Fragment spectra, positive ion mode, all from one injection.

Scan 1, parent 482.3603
104.107, 1.000 [C5H14NO+]
125.000, 0.039
184.074, 0.211 [C5H15NO4P+]
482.360, 0.546 [C24H53NO6P+ (precursor)]
Annotation: Probably LPC O-16:0, C24H52NO6P, as [M+H]+. Elutes at 8.4 min.

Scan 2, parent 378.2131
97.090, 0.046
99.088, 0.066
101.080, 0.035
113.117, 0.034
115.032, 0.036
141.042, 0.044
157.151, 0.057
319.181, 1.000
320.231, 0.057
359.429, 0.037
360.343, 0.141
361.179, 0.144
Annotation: Ion formula probably C17H32NO8+. A better scan would help confirm this. Some main peaks are unassigned, so the spectrum may be mixed. Elutes at 8.5 min.

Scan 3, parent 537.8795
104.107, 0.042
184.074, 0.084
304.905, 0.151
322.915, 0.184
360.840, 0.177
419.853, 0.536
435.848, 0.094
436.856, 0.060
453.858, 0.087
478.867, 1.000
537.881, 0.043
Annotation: Likely inorganic or metal-containing ion. Elutes at 8.5 min.

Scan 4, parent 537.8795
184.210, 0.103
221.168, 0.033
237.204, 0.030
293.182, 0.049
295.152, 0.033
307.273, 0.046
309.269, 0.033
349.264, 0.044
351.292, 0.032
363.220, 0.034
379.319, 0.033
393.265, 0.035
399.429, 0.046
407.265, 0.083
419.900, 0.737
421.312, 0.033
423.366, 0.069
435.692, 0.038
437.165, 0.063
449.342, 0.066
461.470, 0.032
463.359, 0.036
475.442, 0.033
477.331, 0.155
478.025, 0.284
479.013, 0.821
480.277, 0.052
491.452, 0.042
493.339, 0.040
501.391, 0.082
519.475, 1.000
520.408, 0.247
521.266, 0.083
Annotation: Likely inorganic or metal-containing ion. A better scan would help confirm this. Elutes at 8.5 min.

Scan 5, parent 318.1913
95.085, 0.055 [C7H11+]
97.065, 0.436 [C6H9O+]
99.044, 1.000 [C5H7O2+]
101.060, 0.114 [C5H9O2+]
109.065, 0.047 [C7H9O+]
109.101, 0.032
111.044, 0.032
111.081, 0.030
113.060, 0.054 [C6H9O2+]
115.075, 0.332 [C6H11O2+]
123.081, 0.063 [C8H11O+]
125.060, 0.050 [C7H9O2+]
137.096, 0.061 [C9H13O+]
141.091, 0.065 [C8H13O2+]
145.050, 0.043 [C6H9O4+]
157.086, 0.352 [C8H13O3+]
169.086, 0.052 [C9H13O3+]
199.132, 0.033
229.144, 0.045 [C12H21O4+ (C3H7NO2 lost)]
276.819, 0.082
294.828, 0.048
318.189, 0.088 [C15H28NO6+ (precursor)]
Annotation: Ion C15H28NO6+, likely [M+NH4]+ of C15H24O6; structure open. Elutes at 8.5 min.
Structure candidates for C15H24O6 [M+NH4]+, most likely first: CC=COC1C(C2COC(C)(C)O2)OC2OC(C)(C)OC21, p=0.11 | not listed, p=0.89

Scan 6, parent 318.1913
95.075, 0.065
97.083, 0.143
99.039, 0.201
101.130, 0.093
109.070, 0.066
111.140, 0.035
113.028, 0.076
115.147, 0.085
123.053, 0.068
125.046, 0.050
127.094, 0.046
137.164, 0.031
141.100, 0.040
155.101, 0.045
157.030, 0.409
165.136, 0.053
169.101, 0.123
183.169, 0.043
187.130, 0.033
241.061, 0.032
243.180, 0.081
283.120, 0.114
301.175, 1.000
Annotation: Composition C15H28NO6+; not identified further. A better scan would help confirm this. Some main peaks are unassigned, so the spectrum may be mixed. Elutes at 8.5 min.

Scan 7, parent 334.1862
96.053, 0.181
97.064, 0.937 [C6H9O+]
99.044, 0.868 [C5H7O2+]
101.060, 0.469 [C5H9O2+]
109.065, 0.370 [C7H9O+]
113.060, 0.621 [C6H9O2+]
115.076, 0.307 [C6H11O2+]
123.080, 0.303 [C8H11O+]
127.075, 0.207 [C7H11O2+]
129.144, 0.187
131.070, 0.383 [C6H11O3+]
140.073, 0.177
169.086, 0.509 [C9H13O3+]
178.956, 0.193
198.989, 0.158
215.128, 0.954 [C11H19O4+]
223.925, 0.159
241.273, 0.487
242.734, 0.186
264.923, 0.188
284.963, 0.195
316.191, 0.335
334.184, 1.000 [C15H28NO7+ (precursor)]
Annotation: Ion formula probably C15H28NO7+. This spectrum alone may not be enough to confirm it. Elutes at 8.5 min.

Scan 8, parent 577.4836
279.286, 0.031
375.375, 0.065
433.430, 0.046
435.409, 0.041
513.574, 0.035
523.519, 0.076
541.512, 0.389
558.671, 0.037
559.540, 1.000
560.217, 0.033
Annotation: Composition C36H65O5+; not identified further. A better scan would help confirm this. Some main peaks are unassigned, so the spectrum may be mixed. Elutes at 8.6 min.

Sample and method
Species: Homo sapiens
Instrument: LTQ Velos ETD
Study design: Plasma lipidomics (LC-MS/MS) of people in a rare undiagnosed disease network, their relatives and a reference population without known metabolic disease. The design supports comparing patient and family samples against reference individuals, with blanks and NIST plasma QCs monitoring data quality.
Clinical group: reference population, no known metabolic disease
Material: blood plasma
Method: LC-MS/MS lipidomics positive mode
Data set: Undiagnosed Disease Network Study Results, Plasma lipidomics and metabolomics
